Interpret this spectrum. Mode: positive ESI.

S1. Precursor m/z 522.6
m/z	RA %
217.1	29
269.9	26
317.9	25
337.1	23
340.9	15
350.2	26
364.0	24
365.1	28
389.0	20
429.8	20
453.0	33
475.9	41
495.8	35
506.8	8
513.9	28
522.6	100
Likely inorganic or metal-containing ion. Confidence 0.65. It comes off at 450 s.

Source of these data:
Organism: Homo sapiens
Instrument: maXis
Method: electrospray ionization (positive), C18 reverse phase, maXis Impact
Extract: ethanol-water (1:1)
Clinical group: healthy
Material: skin swab
Dataset: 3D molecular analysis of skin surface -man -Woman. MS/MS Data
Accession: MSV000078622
